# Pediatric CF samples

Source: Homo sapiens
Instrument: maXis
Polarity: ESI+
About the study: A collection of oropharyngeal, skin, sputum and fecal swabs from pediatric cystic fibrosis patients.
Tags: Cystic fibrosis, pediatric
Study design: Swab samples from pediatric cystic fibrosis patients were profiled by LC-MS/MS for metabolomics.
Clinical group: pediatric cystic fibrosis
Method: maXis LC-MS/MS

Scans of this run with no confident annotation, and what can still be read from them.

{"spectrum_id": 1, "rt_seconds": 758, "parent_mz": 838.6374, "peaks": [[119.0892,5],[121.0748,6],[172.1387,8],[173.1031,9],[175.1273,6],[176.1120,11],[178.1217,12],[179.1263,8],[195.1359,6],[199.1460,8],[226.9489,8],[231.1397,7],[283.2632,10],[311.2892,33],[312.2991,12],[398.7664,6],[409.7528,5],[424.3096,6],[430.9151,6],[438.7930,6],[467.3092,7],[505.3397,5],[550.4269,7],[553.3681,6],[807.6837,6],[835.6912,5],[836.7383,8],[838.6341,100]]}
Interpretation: Tentative composition C46H89NNaO10+. Another ion of the same compound would help confirm this.

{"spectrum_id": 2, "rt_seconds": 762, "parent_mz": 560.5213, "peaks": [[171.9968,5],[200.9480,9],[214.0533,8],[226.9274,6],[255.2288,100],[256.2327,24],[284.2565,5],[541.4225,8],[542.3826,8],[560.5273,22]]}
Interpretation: Tentative composition C33H70NO5+. This scan alone may not settle the call. Some main peaks are unassigned, so the spectrum may be mixed.

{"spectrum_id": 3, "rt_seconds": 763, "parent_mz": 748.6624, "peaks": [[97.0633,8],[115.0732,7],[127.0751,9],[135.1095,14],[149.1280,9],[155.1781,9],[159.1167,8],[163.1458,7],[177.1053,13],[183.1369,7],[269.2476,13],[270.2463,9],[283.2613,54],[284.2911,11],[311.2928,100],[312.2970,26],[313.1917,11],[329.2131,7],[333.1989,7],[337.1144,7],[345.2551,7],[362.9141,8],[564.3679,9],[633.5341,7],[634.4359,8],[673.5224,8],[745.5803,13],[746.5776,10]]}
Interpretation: Small ions: 159.1167 C12H15+, 155.1781 C11H23+, 149.1280 C6H17N2O2+, 127.0751 C7H11O2+.

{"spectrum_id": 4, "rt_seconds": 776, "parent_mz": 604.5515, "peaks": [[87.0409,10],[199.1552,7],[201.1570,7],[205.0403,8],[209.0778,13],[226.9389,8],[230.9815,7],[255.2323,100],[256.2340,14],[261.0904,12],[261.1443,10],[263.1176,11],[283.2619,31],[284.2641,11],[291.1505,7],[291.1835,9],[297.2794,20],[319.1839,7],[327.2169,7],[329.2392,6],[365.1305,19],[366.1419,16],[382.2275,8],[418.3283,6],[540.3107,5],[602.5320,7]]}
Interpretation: Tentative formulas, best first: C35H74NO6+ 0.08.

{"spectrum_id": 5, "rt_seconds": 780, "parent_mz": 808.6871, "peaks": [[115.0752,5,"C6H11O2+"],[127.1399,5],[133.0866,4],[165.1588,4],[217.1943,4,"C16H25+"],[239.1473,5,"C10H23O6+"],[243.1697,7],[250.1778,5],[265.1454,6],[283.2609,100,"C18H35O2+"],[284.2643,18],[286.2658,4],[297.1554,4],[300.2206,5],[319.1906,6,"C19H27O4+"],[325.3023,4],[369.3345,4],[443.2826,4,"C20H43O10+"],[458.0155,5],[607.5360,4],[686.8749,5],[720.6893,4],[749.6384,4],[805.5811,5],[805.6600,5],[806.6066,7],[806.6854,4],[808.6838,17,"C45H94NO10+ (precursor)"]]}
Interpretation: [M+NH4]+ of C45H90O10; a weak lead is CCCCCCCCCCCCCCCC(=O)OCCOCCOCCOCCOCCOCCOCCOCCOCCCCCCCCCCCCC or something close to it. This scan alone may not settle the call. Estimated probability 0.68.
Chance of each structure for C45H90O10 [M+NH4]+: CCCCCCCCCCCCCCCC(=O)OCCOCCOCCOCCOCCOCCOCCOCCOCCCCCCCCCCCCC (0.68) | not listed (0.32)

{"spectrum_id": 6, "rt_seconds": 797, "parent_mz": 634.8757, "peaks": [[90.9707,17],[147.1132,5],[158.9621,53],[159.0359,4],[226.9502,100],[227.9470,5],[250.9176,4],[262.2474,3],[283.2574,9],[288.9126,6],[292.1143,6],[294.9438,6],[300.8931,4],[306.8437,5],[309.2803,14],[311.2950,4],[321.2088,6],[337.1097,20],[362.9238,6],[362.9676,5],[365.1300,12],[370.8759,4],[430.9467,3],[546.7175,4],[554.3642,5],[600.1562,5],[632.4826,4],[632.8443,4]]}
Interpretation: Reads as inorganic or metal-containing ion. This scan alone may not settle the call. Estimated probability 0.78.

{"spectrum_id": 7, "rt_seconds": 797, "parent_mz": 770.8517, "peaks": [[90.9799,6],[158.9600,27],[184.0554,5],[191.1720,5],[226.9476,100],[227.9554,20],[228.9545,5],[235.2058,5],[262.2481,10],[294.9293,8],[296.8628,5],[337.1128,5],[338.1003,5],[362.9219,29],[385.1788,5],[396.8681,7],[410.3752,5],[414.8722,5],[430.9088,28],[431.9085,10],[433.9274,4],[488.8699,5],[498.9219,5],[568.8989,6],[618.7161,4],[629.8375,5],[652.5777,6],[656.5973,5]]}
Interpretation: Probably not a sample metabolite as such: salt cluster ion, C11H7O18F6Na10+. Estimated probability 0.90.

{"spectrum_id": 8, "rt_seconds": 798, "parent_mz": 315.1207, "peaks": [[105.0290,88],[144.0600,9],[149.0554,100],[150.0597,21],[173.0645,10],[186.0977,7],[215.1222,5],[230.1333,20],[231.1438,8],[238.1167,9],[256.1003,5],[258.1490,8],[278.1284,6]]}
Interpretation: Composition C18H19O5+; not identified further. This scan alone may not settle the call. Some main peaks are unassigned, so the spectrum may be mixed.

{"spectrum_id": 9, "rt_seconds": 816, "parent_mz": 415.0470, "peaks": [[105.0301,100,"C2H5N2O3+"],[106.0340,15],[149.0567,90],[150.0756,6,"C5H12NO4+"],[164.9596,12,"C2HN2O5S+"],[176.9987,22,"C4H6ClN4S+"],[178.9962,6],[194.9978,5,"C5H8ClN2O2S+"],[197.0079,5,"C8H5O6+"],[208.9534,6],[212.9777,9],[214.8980,6],[215.9733,7],[220.9854,14],[230.9879,17,"C9H8ClO3S+"],[237.9937,6,"C7H9ClNO4S+"],[238.9964,11],[242.7743,6],[256.2094,6],[257.0088,7,"C5H10ClN4O4S+"],[265.0126,13],[266.7957,6],[272.8817,8],[283.0219,24,"C10H8ClN4O4+"],[291.8275,6],[302.8264,9],[328.8141,5],[387.0425,6]]}
Interpretation: Tentative composition C15H16ClN4O6S+. Estimated probability 0.52.
Chance of each structure for C15H15ClN4O6S [M+H]+: CCOC(=O)c1ccccc1S(=O)(=O)NC(=O)Nc1nc(Cl)cc(OC)n1 (0.50) | not listed (0.50)

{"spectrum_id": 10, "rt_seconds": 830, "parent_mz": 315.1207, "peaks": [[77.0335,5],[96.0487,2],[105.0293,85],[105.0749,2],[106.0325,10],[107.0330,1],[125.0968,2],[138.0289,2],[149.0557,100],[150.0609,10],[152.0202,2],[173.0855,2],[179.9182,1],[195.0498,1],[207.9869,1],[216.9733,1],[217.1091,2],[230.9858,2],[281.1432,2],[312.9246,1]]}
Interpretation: Tentative composition C18H19O5+. This scan alone may not settle the call. Some main peaks are unassigned, so the spectrum may be mixed.
